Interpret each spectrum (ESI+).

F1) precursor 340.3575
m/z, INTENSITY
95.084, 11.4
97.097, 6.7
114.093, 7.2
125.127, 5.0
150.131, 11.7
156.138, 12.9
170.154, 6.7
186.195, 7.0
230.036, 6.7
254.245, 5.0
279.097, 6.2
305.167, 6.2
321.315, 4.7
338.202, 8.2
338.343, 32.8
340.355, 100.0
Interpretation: Best ion formula, uncertain: C22H46NO+. RT = 8.9 min

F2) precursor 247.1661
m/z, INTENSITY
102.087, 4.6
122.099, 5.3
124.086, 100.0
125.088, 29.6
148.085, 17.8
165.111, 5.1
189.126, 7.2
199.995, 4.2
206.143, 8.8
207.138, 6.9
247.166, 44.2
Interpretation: The ion is C12H19N6+. This scan alone may not settle the call. Confidence 0.97. RT = 9.6 min.
Peak formulas, by exact mass: 247.166 precursor | 124.086 C6H10N3+

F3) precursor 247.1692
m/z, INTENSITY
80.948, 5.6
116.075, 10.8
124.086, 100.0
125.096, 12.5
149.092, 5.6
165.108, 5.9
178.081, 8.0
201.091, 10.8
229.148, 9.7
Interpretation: Best ion formula, uncertain: C16H23O2+. This scan alone may not settle the call. Some main peaks are unassigned, so the spectrum may be mixed. RT = 9.1 min

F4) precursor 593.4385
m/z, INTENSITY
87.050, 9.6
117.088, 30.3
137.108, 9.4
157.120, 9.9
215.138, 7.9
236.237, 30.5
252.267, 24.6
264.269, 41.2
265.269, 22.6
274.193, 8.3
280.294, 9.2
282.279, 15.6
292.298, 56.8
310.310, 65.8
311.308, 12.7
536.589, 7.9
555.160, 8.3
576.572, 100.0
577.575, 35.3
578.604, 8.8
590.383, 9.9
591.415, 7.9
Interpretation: Best ion formula, uncertain: C30H61N2O9+. This scan alone may not settle the call. Confidence 0.73. RT = 9.3 min.
Peak formulas, by exact mass: 310.310 C20H40NO+ | 292.298 C20H38N+ | 282.279 C18H36NO+ | 264.269 C18H34N+ | 252.267 C17H34N+ | 236.237 C16H30N+ | 215.138 C10H19N2O3+

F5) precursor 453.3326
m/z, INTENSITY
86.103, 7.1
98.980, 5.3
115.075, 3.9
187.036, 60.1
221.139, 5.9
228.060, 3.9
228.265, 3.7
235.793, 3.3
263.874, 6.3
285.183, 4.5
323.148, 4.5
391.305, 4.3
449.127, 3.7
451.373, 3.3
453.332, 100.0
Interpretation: Best ion formula, uncertain: C23H50O6P+. This scan alone may not settle the call. Confidence 0.79. RT = 9.2 min.
Peak formulas, by exact mass: 453.332 precursor | 285.183 C12H30O5P+ | 187.036 C4H12O6P+ | 115.075 C6H11O2+
Chance of each structure for C23H49O6P [M+H]+: 2,3-dihydroxypropyl icosyl hydrogen phosphate, CCCCCCCCCCCCCCCCCCCCOP(=O)(O)OCC(O)CO (0.08) | CC(C)(CCCCCO)CCCCOCCCCC(C)(C)CCCCOP(=O)(O)O (0.03) | not listed (0.89)

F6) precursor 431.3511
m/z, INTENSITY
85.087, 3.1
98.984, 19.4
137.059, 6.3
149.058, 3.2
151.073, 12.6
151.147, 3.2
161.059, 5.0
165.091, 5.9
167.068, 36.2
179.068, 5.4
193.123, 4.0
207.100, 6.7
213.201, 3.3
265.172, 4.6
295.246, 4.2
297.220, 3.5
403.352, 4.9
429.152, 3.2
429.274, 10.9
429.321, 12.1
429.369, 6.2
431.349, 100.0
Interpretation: Best ion formula, uncertain: C28H47O3+. RT = 9.2 min

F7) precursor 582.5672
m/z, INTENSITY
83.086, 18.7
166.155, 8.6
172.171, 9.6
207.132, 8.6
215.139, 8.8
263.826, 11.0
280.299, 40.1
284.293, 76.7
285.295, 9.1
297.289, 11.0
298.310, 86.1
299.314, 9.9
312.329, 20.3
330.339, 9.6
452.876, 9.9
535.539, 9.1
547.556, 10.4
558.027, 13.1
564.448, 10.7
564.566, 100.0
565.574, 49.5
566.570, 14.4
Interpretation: By mass alone: 83.086 C6H11+. No confident formula. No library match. RT = 8.9 min

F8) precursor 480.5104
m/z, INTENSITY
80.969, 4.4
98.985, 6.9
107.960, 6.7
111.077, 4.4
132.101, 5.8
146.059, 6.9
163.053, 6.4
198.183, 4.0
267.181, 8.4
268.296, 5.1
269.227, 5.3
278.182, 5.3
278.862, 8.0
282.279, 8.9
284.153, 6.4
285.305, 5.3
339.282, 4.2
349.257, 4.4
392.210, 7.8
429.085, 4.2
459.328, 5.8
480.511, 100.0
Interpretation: Best ion formula, uncertain: C32H66NO+. This scan alone may not settle the call. RT = 9.2 min

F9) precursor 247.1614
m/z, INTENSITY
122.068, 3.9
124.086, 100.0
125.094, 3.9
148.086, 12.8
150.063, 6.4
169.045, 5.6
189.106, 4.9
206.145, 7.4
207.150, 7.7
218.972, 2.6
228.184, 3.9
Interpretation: The ion at 124.086 would be the monomer if this is a proton-bound dimer. By mass alone: 124.086 C6H10N3+. No confident formula. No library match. RT = 9.5 min

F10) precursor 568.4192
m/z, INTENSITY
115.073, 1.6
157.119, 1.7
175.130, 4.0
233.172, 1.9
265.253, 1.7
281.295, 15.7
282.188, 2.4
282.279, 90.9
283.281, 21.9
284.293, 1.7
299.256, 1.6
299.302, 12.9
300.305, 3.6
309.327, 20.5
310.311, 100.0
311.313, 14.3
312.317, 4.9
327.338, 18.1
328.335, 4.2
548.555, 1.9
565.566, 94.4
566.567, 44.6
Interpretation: Best ion formula, uncertain: C32H58NO7+. This scan alone may not settle the call. Some main peaks are unassigned, so the spectrum may be mixed. RT = 9.1 min

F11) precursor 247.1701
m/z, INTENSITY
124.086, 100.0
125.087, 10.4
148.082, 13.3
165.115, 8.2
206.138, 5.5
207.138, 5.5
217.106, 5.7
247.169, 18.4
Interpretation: Best ion formula, uncertain: C16H23O2+. This scan alone may not settle the call. Some main peaks are unassigned, so the spectrum may be mixed. RT = 9.5 min

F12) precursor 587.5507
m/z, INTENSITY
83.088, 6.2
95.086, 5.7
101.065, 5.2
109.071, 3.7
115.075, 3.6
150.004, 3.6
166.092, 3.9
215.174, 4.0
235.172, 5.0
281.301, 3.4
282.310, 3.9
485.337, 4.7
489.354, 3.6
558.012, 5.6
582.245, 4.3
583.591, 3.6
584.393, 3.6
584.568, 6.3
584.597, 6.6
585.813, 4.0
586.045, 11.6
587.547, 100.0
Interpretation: Best ion formula, uncertain: C36H72N2NaO2+. Another ion of the same compound would help confirm this. RT = 8.9 min

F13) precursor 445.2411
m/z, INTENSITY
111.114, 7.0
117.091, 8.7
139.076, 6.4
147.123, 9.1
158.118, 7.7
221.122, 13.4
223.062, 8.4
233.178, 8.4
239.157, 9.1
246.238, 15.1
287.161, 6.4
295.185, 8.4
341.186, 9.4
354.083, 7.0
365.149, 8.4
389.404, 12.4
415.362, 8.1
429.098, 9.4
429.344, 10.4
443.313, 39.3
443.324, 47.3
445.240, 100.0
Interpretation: By mass alone: 158.118 C8H16NO2+, 147.123 C5H15N4O+, 139.076 C8H11O2+, 117.091 C6H13O2+. No confident formula. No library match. RT = 9.0 min

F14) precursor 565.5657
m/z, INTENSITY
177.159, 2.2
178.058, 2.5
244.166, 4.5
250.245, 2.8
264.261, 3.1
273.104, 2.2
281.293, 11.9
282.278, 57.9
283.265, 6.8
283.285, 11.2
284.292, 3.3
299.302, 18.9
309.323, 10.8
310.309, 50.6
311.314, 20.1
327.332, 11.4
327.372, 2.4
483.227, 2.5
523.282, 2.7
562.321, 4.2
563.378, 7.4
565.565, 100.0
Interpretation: Likely N-[2-(hexadecanoylamino)ethyl]octadecanamide, CCCCCCCCCCCCCCCCCC(=O)NCCNC(=O)CCCCCCCCCCCCCCC or a close isomer (C36H72N2O2, [M+H]+). Likely class: Fatty Acyls. This scan alone may not settle the call. Confidence 0.74. RT = 8.9 min.
Peak formulas, by exact mass: 565.565 precursor | 327.372 C21H47N2+ | 310.309 C20H40NO+ | 282.278 C18H36NO+ | 281.293 C18H37N2+
Chance of each structure for C36H72N2O2 [M+H]+: N-[2-(hexadecanoylamino)ethyl]octadecanamide, CCCCCCCCCCCCCCCCCC(=O)NCCNC(=O)CCCCCCCCCCCCCCC (0.74) | not listed (0.26)

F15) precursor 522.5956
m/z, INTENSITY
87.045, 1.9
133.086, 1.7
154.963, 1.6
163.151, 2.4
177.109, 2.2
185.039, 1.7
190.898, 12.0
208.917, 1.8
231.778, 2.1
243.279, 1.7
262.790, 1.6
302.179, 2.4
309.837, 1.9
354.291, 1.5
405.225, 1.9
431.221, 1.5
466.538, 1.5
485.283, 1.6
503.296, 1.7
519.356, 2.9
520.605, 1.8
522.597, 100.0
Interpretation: Best ion formula, uncertain: C36H76N+. This scan alone may not settle the call. RT = 9.3 min

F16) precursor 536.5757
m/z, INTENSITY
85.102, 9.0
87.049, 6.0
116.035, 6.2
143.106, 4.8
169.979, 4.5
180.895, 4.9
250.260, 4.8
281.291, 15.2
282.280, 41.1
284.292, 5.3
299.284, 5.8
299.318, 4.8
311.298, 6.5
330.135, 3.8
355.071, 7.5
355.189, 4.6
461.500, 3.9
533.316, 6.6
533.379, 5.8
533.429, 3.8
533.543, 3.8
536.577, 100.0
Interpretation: Best ion formula, uncertain: C36H74NO+. RT = 9.3 min

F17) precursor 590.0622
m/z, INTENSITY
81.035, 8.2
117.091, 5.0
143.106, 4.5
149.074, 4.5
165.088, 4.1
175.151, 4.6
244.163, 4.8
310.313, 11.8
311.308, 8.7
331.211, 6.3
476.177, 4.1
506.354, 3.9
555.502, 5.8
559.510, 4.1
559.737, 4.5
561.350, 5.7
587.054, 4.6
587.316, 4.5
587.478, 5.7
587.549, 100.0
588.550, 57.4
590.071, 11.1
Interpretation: Reads as inorganic or metal-containing ion. Confidence 0.80. RT = 9.1 min

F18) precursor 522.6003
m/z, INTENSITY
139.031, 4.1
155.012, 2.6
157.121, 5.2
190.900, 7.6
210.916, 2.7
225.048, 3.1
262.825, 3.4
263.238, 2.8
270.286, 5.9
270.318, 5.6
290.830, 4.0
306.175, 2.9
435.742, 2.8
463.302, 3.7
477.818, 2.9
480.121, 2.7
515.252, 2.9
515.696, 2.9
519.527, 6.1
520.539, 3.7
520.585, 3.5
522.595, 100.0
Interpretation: Best ion formula, uncertain: C36H76N+. This scan alone may not settle the call. RT = 8.8 min

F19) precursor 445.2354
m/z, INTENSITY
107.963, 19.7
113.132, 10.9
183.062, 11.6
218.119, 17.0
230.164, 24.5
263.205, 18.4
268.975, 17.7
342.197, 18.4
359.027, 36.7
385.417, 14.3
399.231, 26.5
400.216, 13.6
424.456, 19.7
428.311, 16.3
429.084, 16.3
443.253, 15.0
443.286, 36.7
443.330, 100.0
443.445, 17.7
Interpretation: Precursor loses CH2O2 to 399.231. By mass alone: 113.132 C8H17+. No confident formula. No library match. RT = 9.0 min

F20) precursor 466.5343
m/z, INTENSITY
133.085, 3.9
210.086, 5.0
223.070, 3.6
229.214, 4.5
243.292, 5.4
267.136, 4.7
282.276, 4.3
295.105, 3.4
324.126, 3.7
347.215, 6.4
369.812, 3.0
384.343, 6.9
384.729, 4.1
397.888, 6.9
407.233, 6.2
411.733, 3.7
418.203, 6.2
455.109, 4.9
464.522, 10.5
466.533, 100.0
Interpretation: Best ion formula, uncertain: C32H68N+. RT = 8.8 min

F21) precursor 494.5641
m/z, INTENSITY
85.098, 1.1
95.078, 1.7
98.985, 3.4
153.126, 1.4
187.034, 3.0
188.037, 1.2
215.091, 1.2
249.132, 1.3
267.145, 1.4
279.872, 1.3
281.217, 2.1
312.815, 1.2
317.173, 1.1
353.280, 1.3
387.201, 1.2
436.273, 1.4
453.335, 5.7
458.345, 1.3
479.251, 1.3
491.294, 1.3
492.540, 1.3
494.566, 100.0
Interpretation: Best ion formula, uncertain: C34H72N+. This scan alone may not settle the call. RT = 9.2 min

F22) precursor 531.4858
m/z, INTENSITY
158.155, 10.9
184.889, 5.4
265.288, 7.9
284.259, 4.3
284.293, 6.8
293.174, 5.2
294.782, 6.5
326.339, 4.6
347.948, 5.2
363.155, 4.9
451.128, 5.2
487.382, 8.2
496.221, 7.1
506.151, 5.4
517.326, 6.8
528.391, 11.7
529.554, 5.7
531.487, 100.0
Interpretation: Best ion formula, uncertain: C32H64N2NaO2+. Another ion of the same compound would help confirm this. RT = 9.7 min

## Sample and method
Instrument: maXis
Study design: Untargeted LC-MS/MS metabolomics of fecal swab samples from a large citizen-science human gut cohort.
This injection: run type: blank
Project: AmericanGut3K dataset
Accession: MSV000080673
